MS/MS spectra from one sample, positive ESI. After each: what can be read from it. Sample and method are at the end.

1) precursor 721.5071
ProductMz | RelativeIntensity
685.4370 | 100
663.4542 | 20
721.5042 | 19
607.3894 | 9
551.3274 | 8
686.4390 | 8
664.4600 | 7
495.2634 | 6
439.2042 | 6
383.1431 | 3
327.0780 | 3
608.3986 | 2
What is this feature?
Best ion formula, uncertain: C44H70N2O4P+. Another ion of the same compound would help confirm this. Much of the strong signal is not assigned to this ion. RT = 10.3 min

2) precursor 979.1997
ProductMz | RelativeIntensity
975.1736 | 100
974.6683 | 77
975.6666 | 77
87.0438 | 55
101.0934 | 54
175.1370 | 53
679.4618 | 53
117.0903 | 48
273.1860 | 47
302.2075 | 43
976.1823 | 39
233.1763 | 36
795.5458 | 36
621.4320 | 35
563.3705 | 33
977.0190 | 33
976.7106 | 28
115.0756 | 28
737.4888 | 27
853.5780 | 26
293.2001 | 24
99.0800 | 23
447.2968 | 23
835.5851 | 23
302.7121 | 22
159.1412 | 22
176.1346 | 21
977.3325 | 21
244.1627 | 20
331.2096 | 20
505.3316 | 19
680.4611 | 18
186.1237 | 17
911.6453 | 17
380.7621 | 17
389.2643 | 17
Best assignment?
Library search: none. Formula: undetermined. Small ions: 115.0756 C6H11O2+, 99.0800 C6H11O+, 87.0438 C4H7O2+. RT = 10.0 min

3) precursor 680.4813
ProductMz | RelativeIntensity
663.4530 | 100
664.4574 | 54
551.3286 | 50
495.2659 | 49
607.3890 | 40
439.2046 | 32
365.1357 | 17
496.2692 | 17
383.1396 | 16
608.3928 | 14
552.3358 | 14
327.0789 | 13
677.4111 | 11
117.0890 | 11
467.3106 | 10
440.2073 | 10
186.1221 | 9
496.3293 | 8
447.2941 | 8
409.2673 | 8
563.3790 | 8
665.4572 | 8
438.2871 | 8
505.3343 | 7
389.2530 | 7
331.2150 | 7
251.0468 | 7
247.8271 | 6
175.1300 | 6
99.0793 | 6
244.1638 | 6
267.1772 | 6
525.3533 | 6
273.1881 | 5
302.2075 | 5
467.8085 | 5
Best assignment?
[M+NH4]+ of C42H63O4P, probably Tris(2,4-di-tert-butylphenyl)phosphate, CC(C)(C)c1ccc(OP(=O)(Oc2ccc(C(C)(C)C)cc2C(C)(C)C)Oc2ccc(C(C)(C)C)cc2C(C)(C)C)c(C(C)(C)C)c1. Likely class: Organic phosphoric acids and derivatives. RT = 10.3 min.
Fragment ions: 99.0793 = C6H11O+ | 383.1396 = C22H24O4P+ | 495.2659 = C30H40O4P+ | 551.3286 = C34H48O4P+ | 552.3358 = C34H49O4P+• | 607.3890 = C38H56O4P+ (loss of C4H11N) | 663.4530 = C42H64O4P+ (loss of NH3) | 664.4574 = C42H65O4P+•
Possible structures for C42H63O4P [M+NH4]+ (probability): Tris(2,4-di-tert-butylphenyl)phosphate, CC(C)(C)c1ccc(OP(=O)(Oc2ccc(C(C)(C)C)cc2C(C)(C)C)Oc2ccc(C(C)(C)C)cc2C(C)(C)C)c(C(C)(C)C)c1, p=0.76 | something else, p=0.24

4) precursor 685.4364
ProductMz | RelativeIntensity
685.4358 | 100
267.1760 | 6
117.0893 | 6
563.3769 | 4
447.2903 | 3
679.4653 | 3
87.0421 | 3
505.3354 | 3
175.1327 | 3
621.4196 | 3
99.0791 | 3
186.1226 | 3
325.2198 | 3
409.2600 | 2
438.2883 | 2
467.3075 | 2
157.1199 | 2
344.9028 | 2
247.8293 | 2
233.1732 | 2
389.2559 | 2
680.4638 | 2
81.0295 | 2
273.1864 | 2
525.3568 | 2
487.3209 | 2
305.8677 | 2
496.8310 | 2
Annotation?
Best ion formula, uncertain: C42H63NaO4P+. Another ion of the same compound would help confirm this. RT = 10.3 min

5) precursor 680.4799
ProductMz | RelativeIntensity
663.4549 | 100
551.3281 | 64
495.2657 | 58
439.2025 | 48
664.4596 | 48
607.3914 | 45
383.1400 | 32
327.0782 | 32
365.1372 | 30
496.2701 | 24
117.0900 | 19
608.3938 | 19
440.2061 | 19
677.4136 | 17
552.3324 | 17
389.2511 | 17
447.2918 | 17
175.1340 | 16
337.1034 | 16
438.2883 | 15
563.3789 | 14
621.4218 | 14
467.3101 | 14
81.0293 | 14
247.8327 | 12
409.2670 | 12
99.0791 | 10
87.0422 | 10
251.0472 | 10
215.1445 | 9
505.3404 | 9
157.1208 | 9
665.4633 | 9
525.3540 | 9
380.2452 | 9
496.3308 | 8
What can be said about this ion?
Best ion formula, uncertain: C42H67NO4P+. RT = 10.3 min

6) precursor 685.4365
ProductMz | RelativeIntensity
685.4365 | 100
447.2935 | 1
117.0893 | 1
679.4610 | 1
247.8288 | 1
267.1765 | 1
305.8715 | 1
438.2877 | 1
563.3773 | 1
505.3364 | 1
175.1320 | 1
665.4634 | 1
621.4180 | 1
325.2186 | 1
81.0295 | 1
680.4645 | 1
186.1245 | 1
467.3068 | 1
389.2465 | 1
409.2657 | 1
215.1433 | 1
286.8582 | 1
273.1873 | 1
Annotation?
Best ion formula, uncertain: C42H63NaO4P+. Another ion of the same compound would help confirm this. RT = 10.3 min

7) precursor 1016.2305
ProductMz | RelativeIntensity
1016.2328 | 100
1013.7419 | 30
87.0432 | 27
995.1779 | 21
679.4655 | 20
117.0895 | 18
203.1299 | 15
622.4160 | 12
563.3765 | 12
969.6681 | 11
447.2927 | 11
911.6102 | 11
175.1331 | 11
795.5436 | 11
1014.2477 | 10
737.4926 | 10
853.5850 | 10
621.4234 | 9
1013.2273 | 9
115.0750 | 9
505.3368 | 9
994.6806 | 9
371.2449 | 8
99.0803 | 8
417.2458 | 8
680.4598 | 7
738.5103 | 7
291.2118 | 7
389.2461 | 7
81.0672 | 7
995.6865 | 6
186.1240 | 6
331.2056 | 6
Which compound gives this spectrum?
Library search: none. Formula: undetermined. Small ions: 115.0750 C6H11O2+, 99.0803 C6H11O+, 87.0432 C4H7O2+. RT = 10.2 min

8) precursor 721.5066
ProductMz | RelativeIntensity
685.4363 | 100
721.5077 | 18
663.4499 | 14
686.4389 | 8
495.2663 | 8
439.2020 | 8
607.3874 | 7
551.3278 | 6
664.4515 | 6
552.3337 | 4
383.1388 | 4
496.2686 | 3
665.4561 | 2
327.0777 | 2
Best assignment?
Best ion formula, uncertain: C44H70N2O4P+. Another ion of the same compound would help confirm this. Much of the strong signal is not assigned to this ion. RT = 10.3 min

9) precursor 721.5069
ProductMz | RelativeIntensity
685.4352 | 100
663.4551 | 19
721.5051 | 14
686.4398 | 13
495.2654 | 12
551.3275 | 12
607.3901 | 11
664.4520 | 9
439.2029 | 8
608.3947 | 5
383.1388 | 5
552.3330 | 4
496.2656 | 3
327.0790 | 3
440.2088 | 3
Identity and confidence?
Best ion formula, uncertain: C44H70N2O4P+. Another ion of the same compound would help confirm this. Much of the strong signal is not assigned to this ion. RT = 10.3 min

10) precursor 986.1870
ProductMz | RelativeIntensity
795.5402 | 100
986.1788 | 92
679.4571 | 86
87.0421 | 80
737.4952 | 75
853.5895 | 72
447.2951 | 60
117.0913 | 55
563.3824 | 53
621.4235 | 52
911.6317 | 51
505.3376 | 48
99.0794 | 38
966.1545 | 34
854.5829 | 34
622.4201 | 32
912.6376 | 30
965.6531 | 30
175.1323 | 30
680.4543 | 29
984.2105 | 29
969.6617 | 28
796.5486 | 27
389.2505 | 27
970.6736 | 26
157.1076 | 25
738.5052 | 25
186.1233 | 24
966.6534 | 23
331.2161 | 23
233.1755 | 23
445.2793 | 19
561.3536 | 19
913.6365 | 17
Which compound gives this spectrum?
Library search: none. Formula: undetermined. Small ions: 157.1076 C6H13N4O+, 117.0913 C6H13O2+. RT = 10.0 min

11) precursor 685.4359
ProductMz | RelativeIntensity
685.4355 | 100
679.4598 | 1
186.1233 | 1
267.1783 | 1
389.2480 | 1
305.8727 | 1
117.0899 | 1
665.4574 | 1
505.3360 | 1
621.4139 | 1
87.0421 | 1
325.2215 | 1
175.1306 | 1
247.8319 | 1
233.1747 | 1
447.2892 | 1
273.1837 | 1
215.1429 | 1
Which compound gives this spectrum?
Best ion formula, uncertain: C42H63NaO4P+. Another ion of the same compound would help confirm this. RT = 10.3 min

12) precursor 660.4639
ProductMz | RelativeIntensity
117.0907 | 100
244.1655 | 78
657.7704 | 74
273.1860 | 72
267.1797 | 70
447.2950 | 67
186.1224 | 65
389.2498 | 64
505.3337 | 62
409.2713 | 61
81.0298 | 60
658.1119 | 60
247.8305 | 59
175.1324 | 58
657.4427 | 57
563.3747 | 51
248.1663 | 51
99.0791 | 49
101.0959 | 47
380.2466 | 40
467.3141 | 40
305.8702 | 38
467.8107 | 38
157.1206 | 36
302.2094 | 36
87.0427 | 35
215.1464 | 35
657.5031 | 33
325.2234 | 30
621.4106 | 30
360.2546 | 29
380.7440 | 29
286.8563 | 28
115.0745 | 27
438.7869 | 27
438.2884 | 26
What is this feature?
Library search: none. Formula: undetermined. Small ions: 117.0907 C6H13O2+, 101.0959 C6H13O+. RT = 10.0 min

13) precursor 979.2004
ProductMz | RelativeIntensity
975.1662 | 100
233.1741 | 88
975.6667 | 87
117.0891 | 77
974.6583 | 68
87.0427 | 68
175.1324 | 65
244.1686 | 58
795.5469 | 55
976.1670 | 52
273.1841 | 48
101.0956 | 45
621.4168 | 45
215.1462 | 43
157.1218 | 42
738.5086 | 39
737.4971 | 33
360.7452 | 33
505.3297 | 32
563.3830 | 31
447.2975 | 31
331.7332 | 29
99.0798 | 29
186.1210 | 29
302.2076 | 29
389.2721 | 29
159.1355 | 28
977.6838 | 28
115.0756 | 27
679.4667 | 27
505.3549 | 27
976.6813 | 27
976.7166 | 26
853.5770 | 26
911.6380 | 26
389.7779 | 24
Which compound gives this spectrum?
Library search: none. Formula: undetermined. Small ions: 157.1218 C9H17O2+, 115.0756 C6H11O2+, 101.0956 C6H13O+. RT = 10.0 min

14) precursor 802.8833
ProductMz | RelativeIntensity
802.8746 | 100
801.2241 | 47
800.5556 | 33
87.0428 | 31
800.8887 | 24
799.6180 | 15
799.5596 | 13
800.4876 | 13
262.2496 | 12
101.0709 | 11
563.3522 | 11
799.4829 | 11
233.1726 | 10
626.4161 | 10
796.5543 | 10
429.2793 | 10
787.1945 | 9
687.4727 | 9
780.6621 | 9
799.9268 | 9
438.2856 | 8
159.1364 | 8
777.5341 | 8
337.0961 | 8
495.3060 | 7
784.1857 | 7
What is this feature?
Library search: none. Formula: undetermined. Small ions: 101.0709 C4H9N2O+, 87.0428 C4H7O2+. RT = 10.2 min

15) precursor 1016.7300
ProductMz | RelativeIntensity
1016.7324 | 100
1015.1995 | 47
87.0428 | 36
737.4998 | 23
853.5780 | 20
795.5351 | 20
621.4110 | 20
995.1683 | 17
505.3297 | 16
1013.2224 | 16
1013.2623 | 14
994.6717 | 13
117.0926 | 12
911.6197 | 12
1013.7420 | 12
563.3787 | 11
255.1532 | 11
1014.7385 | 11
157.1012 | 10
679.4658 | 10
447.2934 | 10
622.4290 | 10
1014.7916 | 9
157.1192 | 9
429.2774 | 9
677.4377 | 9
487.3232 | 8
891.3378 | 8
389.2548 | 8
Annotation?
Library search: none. Formula: undetermined. Small ions: 157.1012 C12H13+, 87.0428 C4H7O2+. RT = 10.2 min

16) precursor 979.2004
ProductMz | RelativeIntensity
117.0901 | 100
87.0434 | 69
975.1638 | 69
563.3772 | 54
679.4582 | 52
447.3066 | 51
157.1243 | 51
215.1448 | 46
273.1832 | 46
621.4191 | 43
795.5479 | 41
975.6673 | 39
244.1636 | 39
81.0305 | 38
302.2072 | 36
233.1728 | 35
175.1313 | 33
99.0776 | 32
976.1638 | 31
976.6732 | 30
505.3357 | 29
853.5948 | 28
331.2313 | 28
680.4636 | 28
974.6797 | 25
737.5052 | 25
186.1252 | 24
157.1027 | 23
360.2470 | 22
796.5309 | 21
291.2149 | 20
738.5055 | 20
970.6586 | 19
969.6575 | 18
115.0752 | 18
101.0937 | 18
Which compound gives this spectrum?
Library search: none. Formula: undetermined. Small ions: 115.0752 C6H11O2+, 87.0434 C4H7O2+. RT = 10.0 min

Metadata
Species: Homo sapiens
Instrument: maXis
Preparation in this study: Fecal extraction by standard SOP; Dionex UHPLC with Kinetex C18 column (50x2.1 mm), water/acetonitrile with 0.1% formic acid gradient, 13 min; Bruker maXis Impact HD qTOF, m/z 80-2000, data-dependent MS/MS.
Material: feces
Dataset: Danone fermentation study
